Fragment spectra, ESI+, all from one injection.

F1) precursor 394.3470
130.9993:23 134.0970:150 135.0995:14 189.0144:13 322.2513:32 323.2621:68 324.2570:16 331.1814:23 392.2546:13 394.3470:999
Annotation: [M+H]+ of C28H43N; best candidate, uncertain: DODPA, CC(C)(C)CC(C)(C)c1ccc(Nc2ccc(C(C)(C)CC(C)(C)C)cc2)cc1. Class: Benzene and substituted derivatives. It comes off at 11.0 min.
Possible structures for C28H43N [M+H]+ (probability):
- DODPA, CC(C)(C)CC(C)(C)c1ccc(Nc2ccc(C(C)(C)CC(C)(C)C)cc2)cc1 (69%)
- CCCCCC(C)(C)c1ccc(Nc2ccc(C(C)(C)CCCCC)cc2)cc1 (12%)
- CCC(C)(C)C(C)(C)c1ccc(Nc2ccc(C(C)(C)C(C)(C)CC)cc2)cc1 (4%)
- not listed (15%)
Assigned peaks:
- 134.0970 C9H12N+
- 322.2513 C23H32N+ (loss of C5H12)
- 323.2621 C23H33N+•
- 394.3470 C28H44N+ precursor

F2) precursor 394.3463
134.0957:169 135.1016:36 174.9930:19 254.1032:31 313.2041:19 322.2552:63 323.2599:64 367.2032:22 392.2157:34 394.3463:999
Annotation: [M+H]+ of C28H43N; best candidate, uncertain: DODPA, CC(C)(C)CC(C)(C)c1ccc(Nc2ccc(C(C)(C)CC(C)(C)C)cc2)cc1. Class: Benzene and substituted derivatives. A better scan would help confirm this. It comes off at 11.0 min.
Possible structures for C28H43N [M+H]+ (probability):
- DODPA, CC(C)(C)CC(C)(C)c1ccc(Nc2ccc(C(C)(C)CC(C)(C)C)cc2)cc1 (67%)
- not listed (33%)
Assigned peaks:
- 134.0957 C9H12N+
- 323.2599 C23H33N+•
- 394.3463 C28H44N+ precursor

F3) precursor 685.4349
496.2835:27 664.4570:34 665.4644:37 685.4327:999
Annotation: Ion formula probably C42H63NaO4P+. Another ion of the same compound would help confirm this. It comes off at 11.3 min.

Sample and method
Mass spectrometer: maXis
Sample: run type: blank
Dataset: Cyanobacteria Plate 32 33 34
MassIVE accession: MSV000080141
